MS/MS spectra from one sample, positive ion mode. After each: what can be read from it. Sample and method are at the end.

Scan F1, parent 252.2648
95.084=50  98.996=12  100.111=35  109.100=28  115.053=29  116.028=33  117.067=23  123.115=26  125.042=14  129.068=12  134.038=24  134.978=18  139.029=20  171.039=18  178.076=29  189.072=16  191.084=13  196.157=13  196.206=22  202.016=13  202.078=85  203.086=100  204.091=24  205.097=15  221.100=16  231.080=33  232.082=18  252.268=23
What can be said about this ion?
Small ions: 100.111 C6H14N+. RT 565 s.

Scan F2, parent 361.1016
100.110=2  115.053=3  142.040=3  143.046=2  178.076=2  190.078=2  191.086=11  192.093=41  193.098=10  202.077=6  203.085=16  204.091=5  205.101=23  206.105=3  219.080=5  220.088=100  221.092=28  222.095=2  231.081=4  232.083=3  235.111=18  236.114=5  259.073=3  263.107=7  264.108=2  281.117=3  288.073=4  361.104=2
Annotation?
Likely formula C20H18O5 ([M+Na]+, ion C20H18NaO5+). Another ion of the same compound would help confirm this. RT 570 s.
Fragment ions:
- 361.104 C20H18NaO5+ (precursor)
- 263.107 C18H15O2+ (C2H3NaO3 lost)
- 235.111 C17H15O+ (C3H3NaO4 lost)
- 231.081 C17H11O+ (C3H7NaO4 lost)
- 219.080 C16H11O+ (C4H7NaO4 lost)
- 205.101 C16H13+ (C4H5NaO5 lost)
- 203.085 C16H11+ (C4H7NaO5 lost)
- 191.086 C15H11+ (C5H7NaO5 lost)

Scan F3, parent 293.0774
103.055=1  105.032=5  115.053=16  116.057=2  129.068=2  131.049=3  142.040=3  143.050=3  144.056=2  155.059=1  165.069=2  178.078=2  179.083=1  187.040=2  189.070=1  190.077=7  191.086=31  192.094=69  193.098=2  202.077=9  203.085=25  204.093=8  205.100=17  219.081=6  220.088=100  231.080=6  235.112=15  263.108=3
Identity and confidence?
Likely formula C18H12O4 ([M+H]+, ion C18H13O4+). A better scan would help confirm this. RT 574 s.
Ranked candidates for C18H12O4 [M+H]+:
- O=C1OC(=O)C2C1C1OC2(c2ccccc2)c2ccccc21: 0.13
- Ralfuranone I, O=C(O)C1=C(c2ccccc2)C(=Cc2ccccc2)C(=O)O1: 0.11
- 3,6-diphenylcyclohexane-1,2,4,5-tetrone, O=C1C(=O)C(c2ccccc2)C(=O)C(=O)C1c1ccccc1: 0.03
- other: 0.73
Fragment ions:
- 231.080 C17H11O+ (CH2O3 lost)
- 219.081 C16H11O+ (C2H2O3 lost)
- 205.100 C16H13+ (C2O4 lost)
- 203.085 C16H11+ (C2H2O4 lost)
- 191.086 C15H11+ (C3H2O4 lost)
- 115.053 C9H7+ (C9H6O4 lost)
- 105.032 C7H5O+ (C11H8O3 lost)

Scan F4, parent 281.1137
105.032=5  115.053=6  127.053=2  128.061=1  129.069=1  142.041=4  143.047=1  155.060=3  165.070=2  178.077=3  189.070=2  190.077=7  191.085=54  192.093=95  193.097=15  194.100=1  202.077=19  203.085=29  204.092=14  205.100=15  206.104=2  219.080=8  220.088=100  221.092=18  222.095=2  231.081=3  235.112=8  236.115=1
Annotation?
[M+H]+ of C18H16O3, probably xenofuranone, COC1=C(c2ccccc2)C(Cc2ccccc2)OC1=O. Class: Dihydrofurans. A better scan would help confirm this. RT 575 s.
Ranked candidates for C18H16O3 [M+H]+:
- xenofuranone, COC1=C(c2ccccc2)C(Cc2ccccc2)OC1=O: 0.75
- 2-methoxy-5,5-diphenylpenta-2,4-dienoic acid, COC(=CC=C(c1ccccc1)c1ccccc1)C(=O)O: 0.03
- other: 0.22
Fragment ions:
- 235.112 C17H15O+ (CH2O2 lost)
- 219.080 C16H11O+ (C2H6O2 lost)
- 205.100 C16H13+ (C2H4O3 lost)
- 203.085 C16H11+ (C2H6O3 lost)
- 191.085 C15H11+ (C3H6O3 lost)
- 115.053 C9H7+ (C9H10O3 lost)
- 105.032 C7H5O+ (C11H12O2 lost)

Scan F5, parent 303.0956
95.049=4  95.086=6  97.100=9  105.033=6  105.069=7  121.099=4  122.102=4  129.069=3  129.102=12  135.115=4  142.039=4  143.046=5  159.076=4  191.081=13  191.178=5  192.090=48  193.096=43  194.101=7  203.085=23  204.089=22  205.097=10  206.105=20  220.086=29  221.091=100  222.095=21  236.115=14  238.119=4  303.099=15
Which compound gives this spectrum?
Small ions: 97.100 C7H13+, 95.086 C7H11+. RT 575 s.

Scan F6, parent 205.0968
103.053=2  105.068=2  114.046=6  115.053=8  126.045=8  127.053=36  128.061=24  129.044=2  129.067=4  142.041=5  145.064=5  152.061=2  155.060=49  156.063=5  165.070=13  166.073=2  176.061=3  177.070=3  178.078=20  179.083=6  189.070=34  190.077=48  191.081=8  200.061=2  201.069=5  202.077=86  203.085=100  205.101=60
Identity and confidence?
Tentative composition C16H13+. RT 576 s.

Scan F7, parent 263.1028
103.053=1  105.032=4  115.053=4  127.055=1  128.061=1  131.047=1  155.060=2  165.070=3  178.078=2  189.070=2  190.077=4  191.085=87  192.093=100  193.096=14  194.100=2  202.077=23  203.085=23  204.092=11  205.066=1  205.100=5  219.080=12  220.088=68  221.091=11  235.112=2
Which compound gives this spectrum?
Ranked ion formulas (unconfirmed): C18H15O2+ 0.29; C16H16NaO2+ 0.09. RT 577 s.

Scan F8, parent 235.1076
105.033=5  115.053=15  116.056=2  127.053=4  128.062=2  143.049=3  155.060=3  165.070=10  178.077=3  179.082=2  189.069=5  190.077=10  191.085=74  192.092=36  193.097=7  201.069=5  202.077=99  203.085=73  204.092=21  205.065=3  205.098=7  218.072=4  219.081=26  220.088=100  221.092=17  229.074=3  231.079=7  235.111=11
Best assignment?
The ion is C17H15O+. A better scan would help confirm this. RT 577 s.
Fragment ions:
- 235.111 C17H15O+ (precursor)
- 219.081 C16H11O+ (CH4 lost)
- 203.085 C16H11+ (CH4O lost)
- 201.069 C16H9+ (CH6O lost)
- 191.085 C15H11+ (C2H4O lost)
- 189.069 C15H9+ (C2H6O lost)
- 165.070 C13H9+ (C4H6O lost)
- 127.053 C10H7+ (C7H8O lost)
- 115.053 C9H7+ (C8H8O lost)
- 105.033 C7H5O+ (C10H10 lost)

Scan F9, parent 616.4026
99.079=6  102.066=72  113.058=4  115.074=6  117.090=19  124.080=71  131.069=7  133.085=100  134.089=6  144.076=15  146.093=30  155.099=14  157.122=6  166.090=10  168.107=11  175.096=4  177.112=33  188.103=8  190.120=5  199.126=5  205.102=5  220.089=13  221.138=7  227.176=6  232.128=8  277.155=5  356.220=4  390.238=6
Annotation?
Tentative composition C33H54N5O6+. A better scan would help confirm this. RT 582 s.
Ranked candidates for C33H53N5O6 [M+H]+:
- CC(C)CC1NC(=O)C(Cc2ccc(O)cc2)NC(=O)C(CC(C)C)NC(=O)C(CC(C)C)NC(=O)C(CC(C)C)NC1=O: 0.12
- other: 0.88
Fragment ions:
- 390.238 C21H32N3O4+
- 232.128 C9H18N3O4+
- 205.102 C16H13+
- 188.103 C7H14N3O3+
- 157.122 C9H17O2+
- 144.076 C5H10N3O2+
- 131.069 C6H11O3+
- 117.090 C6H13O2+
- 115.074 C6H11O2+
- 102.066 C3H8N3O+
- 99.079 C6H11O+

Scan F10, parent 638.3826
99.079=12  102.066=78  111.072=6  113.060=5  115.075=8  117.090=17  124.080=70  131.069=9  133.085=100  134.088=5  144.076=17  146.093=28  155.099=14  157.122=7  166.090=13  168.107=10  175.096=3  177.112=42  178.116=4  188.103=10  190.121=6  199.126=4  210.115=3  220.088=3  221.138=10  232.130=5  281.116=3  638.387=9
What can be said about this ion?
Tentative composition C33H53N5NaO6+. Another ion of the same compound would help confirm this. RT 582 s.
Fragment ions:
- 638.387 C33H53N5NaO6+ (precursor)
- 157.122 C9H17O2+
- 131.069 C6H11O3+
- 117.090 C6H13O2+
- 115.075 C6H11O2+
- 113.060 C6H9O2+
- 102.066 C3H8N3O+
- 99.079 C6H11O+

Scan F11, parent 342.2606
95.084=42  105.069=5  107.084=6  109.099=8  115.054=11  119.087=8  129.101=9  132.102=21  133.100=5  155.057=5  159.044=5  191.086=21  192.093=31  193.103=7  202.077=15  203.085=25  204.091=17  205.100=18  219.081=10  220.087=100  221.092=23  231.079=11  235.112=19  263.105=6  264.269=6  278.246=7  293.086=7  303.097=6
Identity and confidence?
Tentative composition C19H36NO4+. A better scan would help confirm this. Some main peaks are unassigned, so the spectrum may be mixed. RT 584 s.

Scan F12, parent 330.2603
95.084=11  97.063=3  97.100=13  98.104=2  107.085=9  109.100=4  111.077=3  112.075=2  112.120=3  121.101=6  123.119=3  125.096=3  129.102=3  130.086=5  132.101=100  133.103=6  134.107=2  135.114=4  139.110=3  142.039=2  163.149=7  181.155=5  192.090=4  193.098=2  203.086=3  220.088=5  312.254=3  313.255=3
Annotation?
Likely formula C18H35NO4 ([M+H]+, ion C18H36NO4+). Class: Carboxylic acids and derivatives. RT 587 s.
Ranked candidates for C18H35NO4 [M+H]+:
- 3-hydroxylauroyl leucine, CCCCCCCCCC(O)CC(=O)NC(CC(C)C)C(=O)O (in silico): 0.18
- other: 0.82
Fragment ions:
- 132.101 C6H14NO2+ (C12H22O2 lost)
- 130.086 C6H12NO2+
- 121.101 C9H13+
- 107.085 C8H11+
- 97.100 C7H13+
- 95.084 C7H11+

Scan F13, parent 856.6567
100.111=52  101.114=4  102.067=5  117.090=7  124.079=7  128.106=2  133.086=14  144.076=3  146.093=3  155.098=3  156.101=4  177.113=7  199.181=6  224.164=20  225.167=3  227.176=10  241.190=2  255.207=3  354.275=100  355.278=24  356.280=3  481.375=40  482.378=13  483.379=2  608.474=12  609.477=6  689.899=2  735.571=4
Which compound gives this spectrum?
Tentative composition C48H86N7O6+. RT 589 s.
Fragment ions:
- 224.164 C13H22NO2+
- 199.181 C11H23N2O+
- 117.090 C6H13O2+
- 102.067 C3H8N3O+
- 100.111 C6H14N+

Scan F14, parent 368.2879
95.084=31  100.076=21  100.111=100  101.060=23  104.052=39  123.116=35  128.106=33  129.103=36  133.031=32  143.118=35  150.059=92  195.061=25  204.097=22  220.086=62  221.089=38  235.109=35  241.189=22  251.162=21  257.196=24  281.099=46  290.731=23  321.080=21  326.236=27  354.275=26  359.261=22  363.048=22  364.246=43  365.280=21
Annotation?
Small ions: 100.111 C6H14N+. RT 589 s.

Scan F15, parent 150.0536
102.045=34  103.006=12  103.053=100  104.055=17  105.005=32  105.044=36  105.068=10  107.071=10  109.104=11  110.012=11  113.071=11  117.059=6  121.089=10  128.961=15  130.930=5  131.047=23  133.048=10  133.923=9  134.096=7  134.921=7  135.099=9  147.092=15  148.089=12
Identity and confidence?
Tentative composition C8H8NO2+. Some main peaks are unassigned, so the spectrum may be mixed. RT 590 s.

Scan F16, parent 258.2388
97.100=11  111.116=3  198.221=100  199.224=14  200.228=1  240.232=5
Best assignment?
Tentative composition C15H32NO2+. Another ion of the same compound would help confirm this. RT 591 s.
Fragment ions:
- 240.232 C15H30NO+ (H2O lost)
- 198.221 C13H28N+ (C2H4O2 lost)
- 97.100 C7H13+ (C8H19NO2 lost)

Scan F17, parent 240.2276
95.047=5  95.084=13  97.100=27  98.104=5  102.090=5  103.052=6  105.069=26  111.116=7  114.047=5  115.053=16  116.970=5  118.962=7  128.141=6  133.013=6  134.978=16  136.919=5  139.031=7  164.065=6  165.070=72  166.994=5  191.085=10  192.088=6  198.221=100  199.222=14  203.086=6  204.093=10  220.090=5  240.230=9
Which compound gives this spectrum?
Tentative composition C15H30NO+. A better scan would help confirm this. RT 596 s.
Fragment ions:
- 240.230 C15H30NO+ (precursor)
- 198.221 C13H28N+ (C2H2O lost)
- 128.141 C8H18N+ (C7H12O lost)
- 111.116 C8H15+ (C7H15NO lost)
- 105.069 C8H9+ (C7H21NO lost)
- 102.090 C5H12NO+ (C10H18 lost)
- 97.100 C7H13+ (C8H17NO lost)
- 95.084 C7H11+ (C8H19NO lost)
- 95.047 C6H7O+ (C9H23N lost)

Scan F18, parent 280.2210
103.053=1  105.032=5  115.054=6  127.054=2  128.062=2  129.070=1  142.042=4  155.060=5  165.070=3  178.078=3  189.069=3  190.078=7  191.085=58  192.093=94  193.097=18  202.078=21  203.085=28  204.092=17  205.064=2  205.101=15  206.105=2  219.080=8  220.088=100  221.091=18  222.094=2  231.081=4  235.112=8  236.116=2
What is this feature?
Tentative composition C15H31NNaO2+. Another ion of the same compound would help confirm this. Some main peaks are unassigned, so the spectrum may be mixed. RT 598 s.

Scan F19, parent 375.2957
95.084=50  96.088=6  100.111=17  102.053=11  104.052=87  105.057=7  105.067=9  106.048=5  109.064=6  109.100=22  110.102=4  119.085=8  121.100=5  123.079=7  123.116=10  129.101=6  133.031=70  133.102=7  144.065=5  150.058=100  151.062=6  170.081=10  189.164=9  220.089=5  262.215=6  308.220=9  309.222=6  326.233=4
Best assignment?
Small ions: 102.053 C4H8NO2+, 100.111 C6H14N+. RT 599 s.

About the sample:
Organism or sample type: Photorhabdus or Xenorhabdus
Acquired on: impact
Preparation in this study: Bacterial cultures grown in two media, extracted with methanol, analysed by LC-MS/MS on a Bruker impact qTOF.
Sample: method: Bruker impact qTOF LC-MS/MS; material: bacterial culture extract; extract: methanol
Data set: PhotoXeno Thai screen
Tags: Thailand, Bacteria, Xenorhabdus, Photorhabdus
